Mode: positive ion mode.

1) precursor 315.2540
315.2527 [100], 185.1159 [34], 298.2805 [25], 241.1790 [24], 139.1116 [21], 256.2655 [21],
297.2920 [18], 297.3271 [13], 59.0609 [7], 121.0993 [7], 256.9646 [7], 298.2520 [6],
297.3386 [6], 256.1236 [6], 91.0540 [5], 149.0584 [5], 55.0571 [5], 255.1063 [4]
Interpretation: Tentatively Dibutyl sebacate, CCCCOC(=O)CCCCCCCCC(=O)OCCCC (C18H34O4, [M+H]+). RT = 143 s

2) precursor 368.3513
368.3517 [100] "C23H46NO2+ precursor", 309.2766 [63] "C20H37O2+ (C3H9N lost)", 327.2266 [12], 88.1109 [7] "C5H14N+", 351.2460 [4], 89.1155 [4],
333.2093 [4], 350.3354 [2], 83.0859 [2], 333.2750 [2], 113.0578 [2], 279.2328 [2],
97.1022 [2], 59.0638 [2], 109.1007 [2], 332.2876 [2], 121.1024 [1], 350.3526 [1]
Interpretation: Tentative composition C23H46NO2+. A better scan would help confirm this. RT = 145 s

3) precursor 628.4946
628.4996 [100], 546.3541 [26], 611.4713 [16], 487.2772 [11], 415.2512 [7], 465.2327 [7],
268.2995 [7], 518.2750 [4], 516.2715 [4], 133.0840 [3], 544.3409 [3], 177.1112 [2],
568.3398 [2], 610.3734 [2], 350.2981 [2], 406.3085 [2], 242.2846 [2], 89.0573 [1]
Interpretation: Ion formula C32H70NO10+; adduct and structure open. A better scan would help confirm this. RT = 144 s

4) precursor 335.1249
335.1245 [100] "C19H20NaO4+ precursor", 149.0211 [9] "C6H6NaO3+", 318.2096 [2], 57.0726 [2], 256.9605 [2], 135.0780 [2] "C7H12NaO+",
149.0426 [1], 318.2650 [1], 80.9509 [1], 170.0865 [1]
Interpretation: Tentative composition C19H20NaO4+. RT = 143 s

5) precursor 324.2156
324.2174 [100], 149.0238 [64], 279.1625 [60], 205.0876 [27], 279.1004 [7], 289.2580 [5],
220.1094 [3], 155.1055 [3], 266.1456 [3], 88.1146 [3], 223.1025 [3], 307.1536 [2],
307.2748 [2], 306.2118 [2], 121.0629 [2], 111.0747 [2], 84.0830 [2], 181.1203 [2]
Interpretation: Ion formula C18H30NO4+; adduct and structure open. A better scan would help confirm this. RT = 143 s

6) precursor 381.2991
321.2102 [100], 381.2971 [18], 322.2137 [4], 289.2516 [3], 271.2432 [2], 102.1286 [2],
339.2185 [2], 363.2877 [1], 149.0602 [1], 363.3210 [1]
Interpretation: Tentative composition C23H41O4+. This ion alone may not settle the call. Some main peaks are unassigned, so the spectrum may be mixed. RT = 148 s

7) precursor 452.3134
452.3127 [100] "C22H47NO6P+ precursor", 280.3004 [24] "C19H38N+", 298.3096 [17] "C19H40NO+", 434.3067 [13], 239.1516 [8], 435.3720 [5],
378.2803 [4], 417.2856 [2], 409.2606 [2], 435.3481 [2], 155.0111 [1], 417.3144 [1],
394.3282 [1], 133.0880 [1], 89.0621 [1], 394.2302 [1], 417.3477 [1], 416.3591 [1]
Interpretation: Tentative composition C22H47NO6P+. A better scan would help confirm this. RT = 145 s

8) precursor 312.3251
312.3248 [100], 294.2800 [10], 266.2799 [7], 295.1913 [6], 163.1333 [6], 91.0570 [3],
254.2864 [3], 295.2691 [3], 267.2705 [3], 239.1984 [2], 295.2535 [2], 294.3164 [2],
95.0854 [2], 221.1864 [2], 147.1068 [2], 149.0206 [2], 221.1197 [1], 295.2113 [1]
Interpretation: Tentative composition C20H42NO+. A better scan would help confirm this. RT = 145 s

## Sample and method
Source: Mus musculus
Strain: C57BL/6
Treatment: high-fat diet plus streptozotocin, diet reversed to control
Time: 24 weeks of age
Material: dorsal root ganglia
Project: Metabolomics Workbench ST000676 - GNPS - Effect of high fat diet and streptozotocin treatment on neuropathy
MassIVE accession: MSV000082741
